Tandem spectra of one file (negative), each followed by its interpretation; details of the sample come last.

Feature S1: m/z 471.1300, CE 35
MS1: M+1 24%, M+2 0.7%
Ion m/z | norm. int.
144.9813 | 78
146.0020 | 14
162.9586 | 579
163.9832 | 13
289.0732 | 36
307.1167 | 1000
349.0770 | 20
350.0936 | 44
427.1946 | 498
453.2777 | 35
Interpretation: Composition C24H23O10-; not identified further. A better scan would help confirm this. Much of the strong signal is not assigned to this ion. Observed at 55.8 min.

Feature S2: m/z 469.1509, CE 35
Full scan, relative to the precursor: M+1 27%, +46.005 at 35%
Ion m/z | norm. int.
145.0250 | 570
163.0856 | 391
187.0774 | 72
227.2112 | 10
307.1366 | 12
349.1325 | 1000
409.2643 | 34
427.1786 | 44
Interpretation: No confident formula. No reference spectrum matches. Observed at 55.8 min.

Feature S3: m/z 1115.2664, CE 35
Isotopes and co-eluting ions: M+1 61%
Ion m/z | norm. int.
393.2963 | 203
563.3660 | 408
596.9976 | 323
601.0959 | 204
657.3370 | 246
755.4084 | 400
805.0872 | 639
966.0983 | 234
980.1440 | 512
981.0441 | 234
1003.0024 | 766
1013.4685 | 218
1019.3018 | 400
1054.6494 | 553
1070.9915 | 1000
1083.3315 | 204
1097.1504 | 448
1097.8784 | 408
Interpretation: Best ion formula, uncertain: C54H51O26-. Much of the strong signal is not assigned to this ion. Observed at 56.1 min.

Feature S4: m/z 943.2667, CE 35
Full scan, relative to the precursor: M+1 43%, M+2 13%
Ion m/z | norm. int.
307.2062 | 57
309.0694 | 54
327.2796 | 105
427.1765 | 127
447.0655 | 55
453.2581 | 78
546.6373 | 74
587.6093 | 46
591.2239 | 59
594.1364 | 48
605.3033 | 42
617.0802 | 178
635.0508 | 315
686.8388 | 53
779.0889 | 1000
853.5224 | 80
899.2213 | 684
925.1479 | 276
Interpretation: Best ion formula, uncertain: C48H47O20-. A better scan would help confirm this. Much of the strong signal is not assigned to this ion. Observed at 56.2 min.

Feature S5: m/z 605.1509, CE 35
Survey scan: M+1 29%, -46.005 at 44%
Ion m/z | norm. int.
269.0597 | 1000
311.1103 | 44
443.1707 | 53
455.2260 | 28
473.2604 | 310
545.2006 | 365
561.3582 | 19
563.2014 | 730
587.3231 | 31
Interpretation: Best ion formula, uncertain: C28H29O15-. Much of the strong signal is not assigned to this ion. Observed at 56.2 min.

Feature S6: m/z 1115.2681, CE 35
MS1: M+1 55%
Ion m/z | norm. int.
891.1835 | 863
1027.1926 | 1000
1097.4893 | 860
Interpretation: Best ion formula, uncertain: C54H51O26-. A better scan would help confirm this. Observed at 56.6 min.
Annotated peaks: 891.1835 = C39H39O24-; 1027.1926 = C53H39O22- (loss of CH12O4)

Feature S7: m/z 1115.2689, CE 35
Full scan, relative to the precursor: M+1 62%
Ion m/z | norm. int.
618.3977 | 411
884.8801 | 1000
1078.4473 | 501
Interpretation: Best ion formula, uncertain: C54H51O26-. A better scan would help confirm this. Much of the strong signal is not assigned to this ion. Observed at 56.7 min.

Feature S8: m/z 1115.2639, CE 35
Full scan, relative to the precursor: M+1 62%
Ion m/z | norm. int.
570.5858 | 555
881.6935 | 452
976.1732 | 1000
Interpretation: Best ion formula, uncertain: C54H51O26-. A better scan would help confirm this. Much of the strong signal is not assigned to this ion. Observed at 56.8 min.

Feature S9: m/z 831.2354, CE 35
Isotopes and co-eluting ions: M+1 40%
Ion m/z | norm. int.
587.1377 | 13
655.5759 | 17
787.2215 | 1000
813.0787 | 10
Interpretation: Best ion formula, uncertain: C39H43O20-. A better scan would help confirm this. Much of the strong signal is not assigned to this ion. Observed at 57.4 min.

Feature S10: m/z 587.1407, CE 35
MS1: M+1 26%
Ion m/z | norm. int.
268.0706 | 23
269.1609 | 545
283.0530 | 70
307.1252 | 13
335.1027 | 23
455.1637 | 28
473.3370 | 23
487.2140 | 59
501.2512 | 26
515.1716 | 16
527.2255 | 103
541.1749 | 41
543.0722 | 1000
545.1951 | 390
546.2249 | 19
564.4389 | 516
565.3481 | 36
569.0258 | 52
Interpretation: Best ion formula, uncertain: C28H27O14-. This ion alone may not settle the call. Much of the strong signal is not assigned to this ion. Observed at 57.6 min.

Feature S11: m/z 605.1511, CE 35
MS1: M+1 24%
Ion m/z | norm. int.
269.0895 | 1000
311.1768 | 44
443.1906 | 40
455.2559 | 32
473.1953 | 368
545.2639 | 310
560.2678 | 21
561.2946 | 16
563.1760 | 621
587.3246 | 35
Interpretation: Best ion formula, uncertain: C28H29O15-. A better scan would help confirm this. Much of the strong signal is not assigned to this ion. Observed at 57.9 min.

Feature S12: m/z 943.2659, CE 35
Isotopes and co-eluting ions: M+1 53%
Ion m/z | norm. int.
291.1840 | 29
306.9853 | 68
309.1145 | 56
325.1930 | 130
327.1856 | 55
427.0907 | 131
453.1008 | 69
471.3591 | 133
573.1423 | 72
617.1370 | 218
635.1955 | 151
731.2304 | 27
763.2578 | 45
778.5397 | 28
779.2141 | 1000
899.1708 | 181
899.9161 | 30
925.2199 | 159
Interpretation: Best ion formula, uncertain: C48H47O20-. A better scan would help confirm this. Observed at 58.4 min.
Annotated peaks: 309.1145 = C19H17O4-; 573.1423 = C31H25O11-; 617.1370 = C25H29O18-; 635.1955 = C30H35O15-; 779.2141 = C46H35O12-

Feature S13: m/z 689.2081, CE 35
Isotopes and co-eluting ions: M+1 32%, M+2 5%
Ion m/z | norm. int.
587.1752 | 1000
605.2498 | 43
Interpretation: C33H37O16-; most likely C33H38O16 as [M-H]-. No structure assigned. Observed at 58.6 min.
Annotated peaks: 587.1752 = C29H31O13-

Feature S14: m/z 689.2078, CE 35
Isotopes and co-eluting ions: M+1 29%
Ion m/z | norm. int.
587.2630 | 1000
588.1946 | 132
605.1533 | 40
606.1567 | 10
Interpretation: Best ion formula, uncertain: C33H37O16-. A better scan would help confirm this. Much of the strong signal is not assigned to this ion. Observed at 58.6 min.

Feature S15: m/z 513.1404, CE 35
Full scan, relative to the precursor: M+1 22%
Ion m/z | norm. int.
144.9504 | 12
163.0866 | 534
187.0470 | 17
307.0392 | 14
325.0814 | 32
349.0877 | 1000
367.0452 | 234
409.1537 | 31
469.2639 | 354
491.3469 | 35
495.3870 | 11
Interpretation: C26H25O11-; most likely C26H26O11 as [M-H]-. No structure assigned. A better scan would help confirm this. Observed at 58.8 min.
Annotated peaks: 349.0877 = C24H13O3-; 367.0452 = C19H11O8-

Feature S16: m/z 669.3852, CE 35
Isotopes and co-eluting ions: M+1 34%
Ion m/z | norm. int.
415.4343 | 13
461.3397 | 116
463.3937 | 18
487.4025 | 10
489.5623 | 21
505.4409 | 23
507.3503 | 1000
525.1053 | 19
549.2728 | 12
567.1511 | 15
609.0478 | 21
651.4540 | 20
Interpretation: Best ion formula, uncertain: C35H57O12-. Observed at 59.0 min.
Annotated peaks: 507.3503 = C33H47O4-
Possible structures for C35H58O12 [M-H]- (probability): Pentamycin, CCCCCC(O)C1C(=O)OC(C)C(O)C=CC=CC=CC=CC=C(C)C(O)C(O)C(O)CC(O)CC(O)CC(O)CC(O)CC1O 0.30; something else 0.70

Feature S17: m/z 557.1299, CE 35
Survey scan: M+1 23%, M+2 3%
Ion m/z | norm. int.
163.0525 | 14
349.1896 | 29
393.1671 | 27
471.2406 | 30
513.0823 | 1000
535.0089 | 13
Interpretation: Ranked ion formulas (unconfirmed): C19H31N2O13P2- (84% of fragment height). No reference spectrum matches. Observed at 59.1 min.

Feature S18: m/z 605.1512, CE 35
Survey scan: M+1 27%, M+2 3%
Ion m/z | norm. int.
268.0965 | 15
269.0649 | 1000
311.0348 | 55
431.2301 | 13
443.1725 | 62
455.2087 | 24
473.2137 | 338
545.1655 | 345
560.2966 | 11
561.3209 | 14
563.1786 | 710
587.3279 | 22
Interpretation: Composition C28H29O15-; not identified further. A better scan would help confirm this. Observed at 59.1 min.

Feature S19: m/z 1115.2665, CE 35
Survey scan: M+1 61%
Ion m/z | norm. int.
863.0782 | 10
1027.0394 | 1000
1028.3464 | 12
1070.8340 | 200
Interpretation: Best ion formula, uncertain: C54H51O26-. Much of the strong signal is not assigned to this ion. Observed at 59.3 min.

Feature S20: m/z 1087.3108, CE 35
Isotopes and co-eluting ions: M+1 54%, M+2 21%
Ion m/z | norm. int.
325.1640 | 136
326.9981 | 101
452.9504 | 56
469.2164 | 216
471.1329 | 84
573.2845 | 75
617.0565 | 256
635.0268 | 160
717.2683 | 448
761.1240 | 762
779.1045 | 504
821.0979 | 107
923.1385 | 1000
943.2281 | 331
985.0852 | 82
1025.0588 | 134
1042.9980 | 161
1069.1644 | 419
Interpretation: Best ion formula, uncertain: C54H55O24-. A better scan would help confirm this. Observed at 59.5 min.

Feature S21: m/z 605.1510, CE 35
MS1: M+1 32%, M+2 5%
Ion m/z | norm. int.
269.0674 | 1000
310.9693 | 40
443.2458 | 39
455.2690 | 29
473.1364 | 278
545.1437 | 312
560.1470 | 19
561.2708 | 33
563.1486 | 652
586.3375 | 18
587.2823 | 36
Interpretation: Composition C28H29O15-; not identified further. A better scan would help confirm this. Much of the strong signal is not assigned to this ion. Observed at 59.9 min.

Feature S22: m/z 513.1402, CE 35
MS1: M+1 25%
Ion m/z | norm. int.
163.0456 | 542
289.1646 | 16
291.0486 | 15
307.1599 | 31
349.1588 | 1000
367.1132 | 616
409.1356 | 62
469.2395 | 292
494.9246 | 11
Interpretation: Ranked ion formulas (unconfirmed): C30H26ClN2O2S- (83% of fragment height). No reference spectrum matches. Observed at 60.0 min.

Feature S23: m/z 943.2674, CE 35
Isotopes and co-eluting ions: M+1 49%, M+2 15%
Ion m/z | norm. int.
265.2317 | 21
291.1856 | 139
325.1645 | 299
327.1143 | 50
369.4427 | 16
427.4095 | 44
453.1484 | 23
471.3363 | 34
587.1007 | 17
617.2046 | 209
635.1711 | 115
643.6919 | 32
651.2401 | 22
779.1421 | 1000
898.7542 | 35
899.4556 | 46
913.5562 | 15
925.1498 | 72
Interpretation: Best ion formula, uncertain: C48H47O20-. A better scan would help confirm this. Observed at 60.6 min.

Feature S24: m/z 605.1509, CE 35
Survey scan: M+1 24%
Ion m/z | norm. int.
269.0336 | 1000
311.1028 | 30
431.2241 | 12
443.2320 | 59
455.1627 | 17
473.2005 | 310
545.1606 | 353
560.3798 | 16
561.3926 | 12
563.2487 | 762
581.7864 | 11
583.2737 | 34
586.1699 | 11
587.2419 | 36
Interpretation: Best ion formula, uncertain: C28H29O15-. A better scan would help confirm this. Much of the strong signal is not assigned to this ion. Observed at 60.9 min.

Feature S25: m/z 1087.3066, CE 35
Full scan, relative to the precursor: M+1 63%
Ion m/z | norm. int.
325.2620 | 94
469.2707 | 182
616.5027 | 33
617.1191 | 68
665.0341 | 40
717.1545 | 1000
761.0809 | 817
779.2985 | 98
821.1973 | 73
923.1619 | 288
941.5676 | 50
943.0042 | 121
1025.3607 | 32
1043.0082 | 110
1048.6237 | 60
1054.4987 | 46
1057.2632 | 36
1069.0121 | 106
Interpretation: Best ion formula, uncertain: C54H55O24-. A better scan would help confirm this. Observed at 61.1 min.

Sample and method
Listed for the study as a whole: Petroselinum crispum, blank sample
MS platform: LTQ-FT (Thermo Fisher Scientific)
Run details: organism: Petroselinum crispum; treatment: greenhouse grown, 15N labeled; tissue: shoot; cultivar: Paramount
Dataset: LC-MS analysis of parsley
